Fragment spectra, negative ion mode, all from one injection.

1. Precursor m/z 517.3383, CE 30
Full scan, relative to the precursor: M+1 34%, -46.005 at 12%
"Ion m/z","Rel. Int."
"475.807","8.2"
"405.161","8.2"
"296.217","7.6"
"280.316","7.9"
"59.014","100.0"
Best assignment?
Candidate ion formulas, none certain: C27H49O9- 0.38. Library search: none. RT = 3.7 min

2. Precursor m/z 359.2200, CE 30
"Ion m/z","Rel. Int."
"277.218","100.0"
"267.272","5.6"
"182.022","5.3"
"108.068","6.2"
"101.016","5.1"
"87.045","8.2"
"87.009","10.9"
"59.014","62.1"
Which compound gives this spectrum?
Ion formula probably C20H32NaO4-. This ion alone may not settle the call. Confidence 0.71. The spectrum may be mixed. RT = 3.8 min.
Peak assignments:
  59.014 C2H3O2-
  87.009 C3H3O3-
  87.045 C4H7O2-
  277.218 C18H29O2- loss of C2H3NaO2

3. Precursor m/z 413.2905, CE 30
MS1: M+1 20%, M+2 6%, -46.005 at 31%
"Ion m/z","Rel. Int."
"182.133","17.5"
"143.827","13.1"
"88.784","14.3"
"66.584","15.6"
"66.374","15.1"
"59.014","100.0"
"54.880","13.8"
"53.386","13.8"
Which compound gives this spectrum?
The ion is C23H41O6-. RT = 3.8 min

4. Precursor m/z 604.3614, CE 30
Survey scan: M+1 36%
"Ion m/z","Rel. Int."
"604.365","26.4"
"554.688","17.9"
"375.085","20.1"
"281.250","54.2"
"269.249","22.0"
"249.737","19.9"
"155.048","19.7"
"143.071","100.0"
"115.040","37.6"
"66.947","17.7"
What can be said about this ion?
Formula: undetermined. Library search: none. RT = 3.8 min

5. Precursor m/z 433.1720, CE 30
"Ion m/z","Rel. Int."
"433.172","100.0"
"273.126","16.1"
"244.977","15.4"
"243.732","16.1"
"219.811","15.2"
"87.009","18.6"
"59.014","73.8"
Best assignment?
Ion formula probably C19H29O11-. This scan alone may not settle the call. Confidence 0.82. The spectrum may be mixed. RT = 3.8 min.
Peak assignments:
  59.014 C2H3O2-
  87.009 C3H3O3-
  433.172 C19H29O11- (precursor)

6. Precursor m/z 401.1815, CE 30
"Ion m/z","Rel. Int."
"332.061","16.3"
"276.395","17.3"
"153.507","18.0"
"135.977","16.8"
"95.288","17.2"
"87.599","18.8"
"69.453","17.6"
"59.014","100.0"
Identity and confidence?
The ion is C19H29O9-. This scan alone may not settle the call. Some main peaks are unassigned, so the spectrum may be mixed. The spectrum may be mixed. RT = 3.8 min

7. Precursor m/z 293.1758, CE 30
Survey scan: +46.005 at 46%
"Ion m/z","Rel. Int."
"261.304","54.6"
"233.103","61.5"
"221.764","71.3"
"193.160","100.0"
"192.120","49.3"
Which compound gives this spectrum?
Ion formula probably C17H25O4-. Some main peaks are unassigned, so the spectrum may be mixed. RT = 3.8 min

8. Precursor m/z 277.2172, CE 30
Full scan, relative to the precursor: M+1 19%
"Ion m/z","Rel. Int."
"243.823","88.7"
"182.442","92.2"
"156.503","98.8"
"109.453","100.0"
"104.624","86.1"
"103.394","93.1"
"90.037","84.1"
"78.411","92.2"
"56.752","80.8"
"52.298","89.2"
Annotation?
The ion is C18H29O2-. This scan alone may not settle the call. Some main peaks are unassigned, so the spectrum may be mixed. RT = 3.8 min

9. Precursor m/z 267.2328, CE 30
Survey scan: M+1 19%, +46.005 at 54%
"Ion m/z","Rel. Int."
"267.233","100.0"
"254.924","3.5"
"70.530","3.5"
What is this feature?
The ion is C17H31O2-. This scan alone may not settle the call. RT = 3.8 min

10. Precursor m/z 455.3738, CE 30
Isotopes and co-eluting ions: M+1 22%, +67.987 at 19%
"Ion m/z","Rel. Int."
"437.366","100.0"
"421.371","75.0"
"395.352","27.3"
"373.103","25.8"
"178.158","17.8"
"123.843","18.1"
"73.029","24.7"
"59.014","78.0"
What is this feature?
The ion is C27H51O5-. RT = 3.8 min

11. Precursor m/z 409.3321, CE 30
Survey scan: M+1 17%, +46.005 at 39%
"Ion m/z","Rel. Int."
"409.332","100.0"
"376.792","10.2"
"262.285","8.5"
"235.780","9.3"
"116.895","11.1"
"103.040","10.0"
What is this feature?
Ion formula probably C25H45O4-. This scan alone may not settle the call. RT = 3.8 min

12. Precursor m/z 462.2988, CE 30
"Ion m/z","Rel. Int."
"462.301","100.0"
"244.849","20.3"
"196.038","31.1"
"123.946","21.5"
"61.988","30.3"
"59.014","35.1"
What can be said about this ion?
The ion is C23H45NO6P-. Class: Glycerophospholipids. This scan alone may not settle the call. Confidence 0.97. RT = 3.8 min.
Peak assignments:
  59.014 C2H3O2-
  196.038 C5H11NO5P-
  462.301 C23H45NO6P- (precursor)

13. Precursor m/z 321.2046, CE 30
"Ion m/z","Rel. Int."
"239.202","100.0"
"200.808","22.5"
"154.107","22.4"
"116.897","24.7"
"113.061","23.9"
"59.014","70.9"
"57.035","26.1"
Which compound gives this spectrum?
Ion C17H30NaO4-, likely [M-H+HCOONa]- of C16H30O2; structure open. This ion alone may not settle the call. Confidence 0.72. The spectrum may be mixed. RT = 3.8 min.
Peak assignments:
  57.035 C3H5O-
  59.014 C2H3O2-
  113.061 C6H9O2-
  239.202 C15H27O2- loss of C2H3NaO2

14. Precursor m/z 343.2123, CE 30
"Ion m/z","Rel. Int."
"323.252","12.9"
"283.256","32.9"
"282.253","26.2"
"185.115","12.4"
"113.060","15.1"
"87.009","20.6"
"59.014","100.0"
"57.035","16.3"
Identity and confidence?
Ion formula probably C18H31O6-. Confidence 0.85. The spectrum may be mixed. RT = 3.8 min.
Peak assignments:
  57.035 C3H5O-
  59.014 C2H3O2-
  87.009 C3H3O3-
  113.060 C6H9O2-

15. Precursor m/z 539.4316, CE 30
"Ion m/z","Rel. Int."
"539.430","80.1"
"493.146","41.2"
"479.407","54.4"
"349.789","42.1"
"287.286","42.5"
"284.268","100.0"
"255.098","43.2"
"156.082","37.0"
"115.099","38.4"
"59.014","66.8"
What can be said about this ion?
Ion formula probably C32H59O6-. This scan alone may not settle the call. Some main peaks are unassigned, so the spectrum may be mixed. The spectrum may be mixed. RT = 3.8 min

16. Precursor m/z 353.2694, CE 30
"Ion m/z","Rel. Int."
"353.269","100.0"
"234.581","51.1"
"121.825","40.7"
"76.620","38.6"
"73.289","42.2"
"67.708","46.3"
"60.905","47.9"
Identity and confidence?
Ion formula probably C21H37O4-. This scan alone may not settle the call. The spectrum may be mixed. RT = 3.8 min

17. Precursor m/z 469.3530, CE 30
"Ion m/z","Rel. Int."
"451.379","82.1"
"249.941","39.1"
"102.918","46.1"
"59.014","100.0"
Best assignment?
Ion formula probably C27H49O6-. The spectrum may be mixed. RT = 3.8 min

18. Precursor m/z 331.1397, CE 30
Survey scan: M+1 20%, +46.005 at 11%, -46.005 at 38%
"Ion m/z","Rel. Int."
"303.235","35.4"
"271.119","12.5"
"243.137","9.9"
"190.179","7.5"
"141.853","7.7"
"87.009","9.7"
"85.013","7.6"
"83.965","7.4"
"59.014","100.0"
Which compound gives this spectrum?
The ion is C15H23O8-. This scan alone may not settle the call. Confidence 0.92. RT = 3.8 min.
Peak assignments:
  59.014 C2H3O2-
  87.009 C3H3O3-
  271.119 C13H19O6- loss of C2H4O2

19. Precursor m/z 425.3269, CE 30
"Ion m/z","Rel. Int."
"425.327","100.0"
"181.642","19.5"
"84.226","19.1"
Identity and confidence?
Ion formula probably C25H45O5-. This scan alone may not settle the call. The spectrum may be mixed. RT = 3.8 min

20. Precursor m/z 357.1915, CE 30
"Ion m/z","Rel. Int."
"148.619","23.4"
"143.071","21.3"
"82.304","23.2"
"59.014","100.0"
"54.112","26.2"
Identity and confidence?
Ion formula probably C18H29O7-. Confidence 0.53. The spectrum may be mixed. RT = 3.8 min.
Peak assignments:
  59.014 C2H3O2-
  143.071 C7H11O3-

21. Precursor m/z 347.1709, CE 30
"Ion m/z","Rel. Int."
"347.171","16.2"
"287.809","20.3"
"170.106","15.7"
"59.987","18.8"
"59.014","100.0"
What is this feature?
Ion formula probably C16H27O8-. Confidence 0.68. The spectrum may be mixed. RT = 3.8 min.
Peak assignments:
  59.014 C2H3O2-
  347.171 C16H27O8- (precursor)

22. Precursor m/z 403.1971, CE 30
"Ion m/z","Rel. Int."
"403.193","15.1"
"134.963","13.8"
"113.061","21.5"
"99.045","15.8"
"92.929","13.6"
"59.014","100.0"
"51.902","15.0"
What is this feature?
Formula: undetermined. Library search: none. The spectrum may be mixed. RT = 3.8 min

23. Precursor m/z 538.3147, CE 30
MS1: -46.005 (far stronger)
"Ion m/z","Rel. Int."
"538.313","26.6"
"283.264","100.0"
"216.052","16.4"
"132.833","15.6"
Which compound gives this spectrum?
Ion formula probably C25H49NO9P-. Confidence 0.51. RT = 3.8 min.
Peak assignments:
  216.052 C8H10NO6-
  283.264 C18H35O2-
  538.313 C25H49NO9P- (precursor)

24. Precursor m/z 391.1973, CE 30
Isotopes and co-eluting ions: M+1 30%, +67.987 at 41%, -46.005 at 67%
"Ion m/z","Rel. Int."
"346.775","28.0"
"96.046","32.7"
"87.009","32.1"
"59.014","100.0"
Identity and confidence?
Ion formula probably C18H31O9-. Confidence 0.53. RT = 3.8 min.
Peak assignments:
  59.014 C2H3O2-
  87.009 C3H3O3-

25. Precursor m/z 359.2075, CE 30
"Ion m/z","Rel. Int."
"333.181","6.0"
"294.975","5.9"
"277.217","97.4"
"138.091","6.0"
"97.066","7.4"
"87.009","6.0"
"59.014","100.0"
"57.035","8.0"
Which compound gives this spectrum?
Ion formula probably C18H31O7-. This scan alone may not settle the call. Confidence 0.86. The spectrum may be mixed. RT = 3.8 min.
Peak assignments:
  57.035 C3H5O-
  59.014 C2H3O2-
  87.009 C3H3O3-
  97.066 C6H9O-

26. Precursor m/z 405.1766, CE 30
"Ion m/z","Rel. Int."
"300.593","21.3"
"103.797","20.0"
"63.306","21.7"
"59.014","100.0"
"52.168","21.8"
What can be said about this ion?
Ion formula probably C18H29O10-. This scan alone may not settle the call. Confidence 0.88. The spectrum may be mixed. RT = 3.8 min.
Peak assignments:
  59.014 C2H3O2-

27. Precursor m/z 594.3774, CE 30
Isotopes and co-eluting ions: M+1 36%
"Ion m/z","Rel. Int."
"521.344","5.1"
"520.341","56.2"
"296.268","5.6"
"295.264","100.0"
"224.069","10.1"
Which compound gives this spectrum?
Tentatively the lipid LPC 19:1 (C27H54NO7P, [M+CH3COO]-). Confidence 0.59. RT = 3.8 min.
Peak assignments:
  224.069 C7H15NO5P-
  295.264 C19H35O2-
  520.341 C26H51NO7P- loss of C3H6O2

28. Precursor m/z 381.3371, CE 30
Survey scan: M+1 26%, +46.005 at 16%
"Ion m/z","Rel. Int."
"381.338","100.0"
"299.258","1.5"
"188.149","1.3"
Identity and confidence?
The ion is C24H45O3-. This scan alone may not settle the call. RT = 3.8 min

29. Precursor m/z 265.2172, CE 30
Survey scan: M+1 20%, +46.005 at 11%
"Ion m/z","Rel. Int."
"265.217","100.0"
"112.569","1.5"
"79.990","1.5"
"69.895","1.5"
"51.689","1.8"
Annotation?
The ion is C17H29O2-. This scan alone may not settle the call. RT = 3.8 min

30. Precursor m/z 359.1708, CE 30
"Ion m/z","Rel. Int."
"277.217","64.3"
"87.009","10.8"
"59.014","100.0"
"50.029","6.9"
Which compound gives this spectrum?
The ion is C17H27O8-. This scan alone may not settle the call. Confidence 0.92. The spectrum may be mixed. RT = 3.8 min.
Peak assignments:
  59.014 C2H3O2-
  87.009 C3H3O3-

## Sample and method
Organism: Caenorhabditis elegans
Instrument: Thermo Orbitrap ID-X Tribrid
Sample metadata: medium: NGM plates with OP50, 51 mM NaCl; material: whole worms (day 1 adults); genotype: osm-8(dr170) ptr-23(dr180) double mutant; method: negative mode lipidomics, C18; time: day 1 adult; chromatography: Reversed phase; Thermo Accucore Vanquish C18+ UHPLC (100 x 2.1mm, 1.5um)
Title: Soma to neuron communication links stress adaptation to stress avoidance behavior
